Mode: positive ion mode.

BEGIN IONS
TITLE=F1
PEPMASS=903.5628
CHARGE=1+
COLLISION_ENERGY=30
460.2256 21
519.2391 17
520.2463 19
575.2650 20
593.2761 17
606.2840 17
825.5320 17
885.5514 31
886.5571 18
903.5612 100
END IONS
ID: Tentative composition C55H75N4O7+. Elutes at 335 s.
Peak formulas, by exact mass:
  575.2650 = C35H35N4O4+
  593.2761 = C35H37N4O5+
  606.2840 = C38H40NO6+
  825.5320 = C53H69N4O4+ (loss of C2H6O3)
  885.5514 = C55H73N4O6+ (loss of H2O)
  903.5612 = precursor
Chance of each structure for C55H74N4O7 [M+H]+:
  C=Cc1c(C)c2cc3nc(c4c5nc(cc6[nH]c(cc1[nH]2)c(C)c6CC)C(C)=C5C(=O)OC4(O)C(=O)OC)C(CCC(=O)OCC=C(C)CCCC(C)CCCC(C)CCCC(C)C)C3C (0.19)
  C=Cc1c(C)c2cc3nc(c4c5nc(cc6[nH]c(cc1[nH]2)c(C)c6CC)C(C)=C5C1(O)OOC41C(=O)OC)C(CCC(=O)OCC=C(C)CCCC(C)CCCC(C)CCCC(C)C)C3C (0.08)
  something else (0.73)

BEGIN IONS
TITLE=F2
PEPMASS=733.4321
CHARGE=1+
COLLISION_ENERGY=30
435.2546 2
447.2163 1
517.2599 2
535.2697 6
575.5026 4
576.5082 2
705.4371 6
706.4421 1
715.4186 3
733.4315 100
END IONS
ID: Neutral losses: CO to 705.4371. No confident formula. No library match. Elutes at 335 s.

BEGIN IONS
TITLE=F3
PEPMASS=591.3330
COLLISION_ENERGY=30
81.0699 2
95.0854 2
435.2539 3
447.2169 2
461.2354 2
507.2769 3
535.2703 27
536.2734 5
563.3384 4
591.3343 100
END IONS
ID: Neutral losses: CO to 563.3384, C4H8 to 535.2703. Low-mass fragments fit 95.0854 C7H11+, 81.0699 C6H9+. Ranked ion formulas (unconfirmed): C37H43N4O3+, score 0.11. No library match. Elutes at 336 s.

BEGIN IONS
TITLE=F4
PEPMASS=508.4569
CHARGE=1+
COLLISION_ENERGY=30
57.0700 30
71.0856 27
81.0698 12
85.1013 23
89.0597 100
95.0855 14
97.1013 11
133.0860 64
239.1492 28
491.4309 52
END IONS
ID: [M+NH4]+ of C28H58O6; a weak lead is 2-[2-[2-[2-(2-octadecoxyethoxy)ethoxy]ethoxy]ethoxy]ethanol, CCCCCCCCCCCCCCCCCCOCCOCCOCCOCCOCCO or something close to it. Likely class: Organooxygen compounds. Elutes at 336 s.
Peak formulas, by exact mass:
  57.0700 = C4H9+
  71.0856 = C5H11+
  81.0698 = C6H9+
  85.1013 = C6H13+
  95.0855 = C7H11+
  97.1013 = C7H13+
  239.1492 = C10H23O6+
  491.4309 = C28H59O6+ (loss of NH3)
Chance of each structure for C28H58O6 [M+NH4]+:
  2-[2-[2-[2-(2-octadecoxyethoxy)ethoxy]ethoxy]ethoxy]ethanol, CCCCCCCCCCCCCCCCCCOCCOCCOCCOCCOCCO (0.56)
  something else (0.44)

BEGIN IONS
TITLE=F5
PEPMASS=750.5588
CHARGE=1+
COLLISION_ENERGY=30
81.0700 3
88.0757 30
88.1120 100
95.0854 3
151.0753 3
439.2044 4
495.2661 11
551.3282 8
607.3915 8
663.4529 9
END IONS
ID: Low-mass fragments fit 88.1120 C5H14N+, 88.0757 C4H10NO+. No confident formula. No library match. Elutes at 336 s.

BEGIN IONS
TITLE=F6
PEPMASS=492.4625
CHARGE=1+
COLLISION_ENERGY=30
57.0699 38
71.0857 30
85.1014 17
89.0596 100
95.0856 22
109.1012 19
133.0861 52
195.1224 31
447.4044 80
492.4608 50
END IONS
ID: Likely formula C28H58O5 ([M+NH4]+, ion C28H62NO5+). Elutes at 337 s.
Peak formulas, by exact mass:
  57.0699 = C4H9+
  71.0857 = C5H11+
  85.1014 = C6H13+
  95.0856 = C7H11+
  109.1012 = C8H13+
  195.1224 = C8H19O5+
  447.4044 = C26H55O5+ (loss of C2H7N)
  492.4608 = precursor
Chance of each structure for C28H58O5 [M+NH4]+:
  2-[2-[2-(2-icosoxyethoxy)ethoxy]ethoxy]ethanol, CCCCCCCCCCCCCCCCCCCCOCCOCCOCCOCCO (0.41)
  something else (0.59)

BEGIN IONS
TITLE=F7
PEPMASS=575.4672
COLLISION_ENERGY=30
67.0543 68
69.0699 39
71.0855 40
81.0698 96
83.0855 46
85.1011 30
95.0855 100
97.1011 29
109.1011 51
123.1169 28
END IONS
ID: Tentative composition C36H63O5+. The spectrum may be mixed. Elutes at 337 s.
Peak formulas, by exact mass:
  67.0543 = C5H7+
  69.0699 = C5H9+
  71.0855 = C5H11+
  81.0698 = C6H9+
  83.0855 = C6H11+
  85.1011 = C6H13+
  95.0855 = C7H11+
  97.1011 = C7H13+
  109.1011 = C8H13+
  123.1169 = C9H15+

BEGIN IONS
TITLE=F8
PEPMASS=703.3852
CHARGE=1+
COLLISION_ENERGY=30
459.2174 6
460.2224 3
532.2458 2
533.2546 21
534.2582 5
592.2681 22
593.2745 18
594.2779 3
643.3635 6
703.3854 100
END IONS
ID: Neutral losses: C2H4O2 to 643.3635. Ranked ion formulas (unconfirmed): C43H51N4O5+, score 0.09. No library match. Elutes at 338 s.

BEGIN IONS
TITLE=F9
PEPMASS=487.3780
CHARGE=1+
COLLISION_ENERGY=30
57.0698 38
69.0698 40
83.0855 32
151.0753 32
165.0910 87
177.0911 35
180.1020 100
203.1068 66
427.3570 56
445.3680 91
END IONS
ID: Tentative composition C31H51O4+. Elutes at 338 s.
Peak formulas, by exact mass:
  57.0698 = C4H9+
  69.0698 = C5H9+
  83.0855 = C6H11+
  151.0753 = C9H11O2+
  165.0910 = C10H13O2+
  177.0911 = C11H13O2+
  203.1068 = C13H15O2+
  427.3570 = C29H47O2+ (loss of C2H4O2)
  445.3680 = C29H49O3+ (loss of C2H2O)

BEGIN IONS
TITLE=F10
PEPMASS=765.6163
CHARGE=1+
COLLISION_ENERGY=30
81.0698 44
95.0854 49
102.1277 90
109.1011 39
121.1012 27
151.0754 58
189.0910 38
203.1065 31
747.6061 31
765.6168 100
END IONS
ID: Neutral losses: H2O to 747.6061. Low-mass fragments fit 151.0754 C9H11O2+, 121.1012 C9H13+, 109.1011 C8H13+, 102.1277 C6H16N+, 95.0854 C7H11+, 81.0698 C6H9+. No confident formula. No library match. Elutes at 338 s.

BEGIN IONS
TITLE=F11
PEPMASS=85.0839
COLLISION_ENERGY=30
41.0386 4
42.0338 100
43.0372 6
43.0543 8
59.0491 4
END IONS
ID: Likely formula C5H9N ([M+H]+, ion C5H10N+). Likely class: Organonitrogen compounds. What was isolated is the M+1 isotope of that ion. Elutes at 339 s.

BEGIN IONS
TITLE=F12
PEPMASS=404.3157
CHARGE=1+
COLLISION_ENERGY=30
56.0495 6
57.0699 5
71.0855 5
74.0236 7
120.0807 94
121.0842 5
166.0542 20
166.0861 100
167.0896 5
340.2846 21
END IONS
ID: [M+H]+ of C25H41NO3; probably Phe-C16:0, CCCCCCCCCCCCCCCC(=O)NC(Cc1ccccc1)C(=O)O or a near isomer. Likely class: Carboxylic acids and derivatives. Elutes at 339 s.
Peak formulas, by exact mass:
  56.0495 = C3H6N+
  57.0699 = C4H9+
  71.0855 = C5H11+
  74.0236 = C2H4NO2+
  120.0807 = C8H10N+
  166.0861 = C9H12NO2+
  340.2846 = C20H38NO3+ (loss of C5H4)
Chance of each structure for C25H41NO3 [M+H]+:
  Phe-C16:0, CCCCCCCCCCCCCCCC(=O)NC(Cc1ccccc1)C(=O)O (0.79)
  something else (0.21)

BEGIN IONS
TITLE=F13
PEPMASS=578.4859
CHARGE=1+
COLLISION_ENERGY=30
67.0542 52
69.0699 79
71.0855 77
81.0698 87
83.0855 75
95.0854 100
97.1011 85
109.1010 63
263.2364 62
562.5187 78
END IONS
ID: Low-mass fragments fit 109.1010 C8H13+, 97.1011 C7H13+, 95.0854 C7H11+, 83.0855 C6H11+, 81.0698 C6H9+, 71.0855 C5H11+, 69.0699 C5H9+, 67.0542 C5H7+. No confident formula. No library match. Elutes at 339 s.

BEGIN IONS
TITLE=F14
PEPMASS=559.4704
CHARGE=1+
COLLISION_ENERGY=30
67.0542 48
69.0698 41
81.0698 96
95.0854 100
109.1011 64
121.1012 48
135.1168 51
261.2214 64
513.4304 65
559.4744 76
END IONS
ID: Tentative composition C36H63O4+. Elutes at 340 s.
Peak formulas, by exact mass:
  67.0542 = C5H7+
  69.0698 = C5H9+
  81.0698 = C6H9+
  95.0854 = C7H11+
  109.1011 = C8H13+
  121.1012 = C9H13+
  135.1168 = C10H15+
  261.2214 = C18H29O+
  513.4304 = C34H57O3+ (loss of C2H6O)
  559.4744 = precursor

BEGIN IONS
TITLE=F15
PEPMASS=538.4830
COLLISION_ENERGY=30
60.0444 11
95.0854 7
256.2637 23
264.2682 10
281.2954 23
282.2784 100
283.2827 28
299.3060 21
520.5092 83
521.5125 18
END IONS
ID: Tentative composition C33H64NO4+. The spectrum may be mixed. Elutes at 340 s.

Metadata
Source: Medicago sativa (alfalfa silage)
MS platform: Thermo Orbitrap Exploris 120
Material: alfalfa silage
Treatment: no inoculation (water spray control)
Method: positive mode
Sample: sample source: CK Silage; factor: No inoculation; chromatography: Reversed phase; Phenomenex Kinetex HILIC (50 x 2.1 mm, 2.6 μm)
Study: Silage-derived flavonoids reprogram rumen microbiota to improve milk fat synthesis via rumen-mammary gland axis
